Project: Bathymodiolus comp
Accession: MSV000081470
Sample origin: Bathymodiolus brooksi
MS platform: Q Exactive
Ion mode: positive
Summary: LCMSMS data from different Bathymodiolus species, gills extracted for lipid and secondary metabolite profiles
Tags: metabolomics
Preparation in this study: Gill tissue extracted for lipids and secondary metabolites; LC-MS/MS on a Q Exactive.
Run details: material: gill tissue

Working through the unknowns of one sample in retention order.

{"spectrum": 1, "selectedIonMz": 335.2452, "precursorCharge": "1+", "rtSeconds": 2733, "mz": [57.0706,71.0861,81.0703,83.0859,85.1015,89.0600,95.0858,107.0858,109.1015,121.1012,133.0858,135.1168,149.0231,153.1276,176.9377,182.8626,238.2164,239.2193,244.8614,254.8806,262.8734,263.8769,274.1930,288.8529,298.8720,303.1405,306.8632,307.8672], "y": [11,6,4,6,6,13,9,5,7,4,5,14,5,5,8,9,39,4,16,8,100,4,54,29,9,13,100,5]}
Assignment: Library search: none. No confident formula. Fragments with one fitting formula: 135.1168 C10H15+, 95.0858 C7H11+, 89.0600 C4H9O2+.

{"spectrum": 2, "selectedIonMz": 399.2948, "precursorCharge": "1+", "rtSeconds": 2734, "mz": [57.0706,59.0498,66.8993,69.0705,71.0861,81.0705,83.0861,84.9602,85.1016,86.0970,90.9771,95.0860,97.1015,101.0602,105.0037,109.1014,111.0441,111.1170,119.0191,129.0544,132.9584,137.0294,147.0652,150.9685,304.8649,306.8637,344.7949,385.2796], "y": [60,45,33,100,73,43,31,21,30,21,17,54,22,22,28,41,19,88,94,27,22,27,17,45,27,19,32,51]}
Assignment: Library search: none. No confident formula. Fragments with one fitting formula: 111.1170 C8H15+, 71.0861 C5H11+, 69.0705 C5H9+.

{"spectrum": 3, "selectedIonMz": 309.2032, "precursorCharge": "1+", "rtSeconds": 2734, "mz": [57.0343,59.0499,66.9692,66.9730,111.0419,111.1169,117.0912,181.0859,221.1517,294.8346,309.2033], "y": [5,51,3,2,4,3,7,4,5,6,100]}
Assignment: [M+Na]+ of C16H30O4; a weak lead is 2,2,4-Trimethyl-1,3-pentadienol diisobutyrate, CC(C)C(=O)OCC(C)(C)C(OC(=O)C(C)C)C(C)C or something close to it. (p = 0.60).
Ranked candidates for C16H30O4 [M+Na]+: 2,2,4-Trimethyl-1,3-pentadienol diisobutyrate, CC(C)C(=O)OCC(C)(C)C(OC(=O)C(C)C)C(C)C (30%); other (70%)

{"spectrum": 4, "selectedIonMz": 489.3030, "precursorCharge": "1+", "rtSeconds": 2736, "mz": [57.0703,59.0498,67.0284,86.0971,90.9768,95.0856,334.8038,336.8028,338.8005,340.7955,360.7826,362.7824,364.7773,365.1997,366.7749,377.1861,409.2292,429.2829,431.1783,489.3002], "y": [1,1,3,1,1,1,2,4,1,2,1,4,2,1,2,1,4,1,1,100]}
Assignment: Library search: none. No confident formula. Precursor loses C2H4O2 to 429.2829. Fragments with one fitting formula: 95.0856 C7H11+, 59.0498 C3H7O+, 57.0703 C4H9+.

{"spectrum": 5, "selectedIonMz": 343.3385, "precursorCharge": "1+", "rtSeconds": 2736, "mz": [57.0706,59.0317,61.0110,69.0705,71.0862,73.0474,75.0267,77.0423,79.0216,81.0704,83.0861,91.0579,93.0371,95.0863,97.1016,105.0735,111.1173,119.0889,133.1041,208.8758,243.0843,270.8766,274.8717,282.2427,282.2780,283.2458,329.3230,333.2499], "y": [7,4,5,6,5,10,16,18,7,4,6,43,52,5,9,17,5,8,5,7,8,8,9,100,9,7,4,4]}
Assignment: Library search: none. No confident formula. Fragments with one fitting formula: 97.1016 C7H13+, 83.0861 C6H11+, 69.0705 C5H9+.

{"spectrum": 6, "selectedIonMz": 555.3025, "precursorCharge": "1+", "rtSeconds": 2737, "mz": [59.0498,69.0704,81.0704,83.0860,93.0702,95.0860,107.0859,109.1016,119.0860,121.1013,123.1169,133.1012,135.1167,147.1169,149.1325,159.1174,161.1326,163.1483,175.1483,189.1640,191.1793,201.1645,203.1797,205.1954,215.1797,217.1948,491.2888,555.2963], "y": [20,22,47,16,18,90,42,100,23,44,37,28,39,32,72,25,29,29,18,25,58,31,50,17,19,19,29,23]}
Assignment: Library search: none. Ranked ion formulas (unconfirmed): C26H43N4O9+ 0.19; C25H47O13+ 0.09. Precursor loses CH2O2 + H2O to 491.2888. Fragments with one fitting formula: 149.1325 C11H17+, 109.1016 C8H13+, 95.0860 C7H11+.

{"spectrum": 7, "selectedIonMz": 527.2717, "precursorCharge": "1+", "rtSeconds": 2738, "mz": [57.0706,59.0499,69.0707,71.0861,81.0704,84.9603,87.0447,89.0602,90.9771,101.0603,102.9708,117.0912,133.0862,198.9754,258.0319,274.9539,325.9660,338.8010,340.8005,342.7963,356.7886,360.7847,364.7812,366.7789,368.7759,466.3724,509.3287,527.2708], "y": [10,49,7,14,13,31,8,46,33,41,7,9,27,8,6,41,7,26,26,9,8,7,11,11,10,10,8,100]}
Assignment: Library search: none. No confident formula. Fragments with one fitting formula: 133.0862 C6H13O3+, 101.0603 C5H9O2+, 89.0602 C4H9O2+.

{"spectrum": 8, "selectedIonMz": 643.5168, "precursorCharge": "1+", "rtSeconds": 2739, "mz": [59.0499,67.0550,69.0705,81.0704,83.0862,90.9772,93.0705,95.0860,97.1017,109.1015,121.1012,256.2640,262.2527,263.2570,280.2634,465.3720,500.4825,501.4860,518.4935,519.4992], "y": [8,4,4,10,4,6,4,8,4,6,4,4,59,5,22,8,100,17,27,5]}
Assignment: [M+H]+ of C36H71N2O5P; a weak lead is CCCCCCCCCC=CCCC=CC(O)C(COP(=O)(O)CCN)NC(=O)CCCCCCCCCCCCCCC or something close to it. (p = 0.52).
Ranked candidates for C36H71N2O5P [M+H]+: CCCCCCCCCC=CCCC=CC(O)C(COP(=O)(O)CCN)NC(=O)CCCCCCCCCCCCCCC (38%); other (62%)
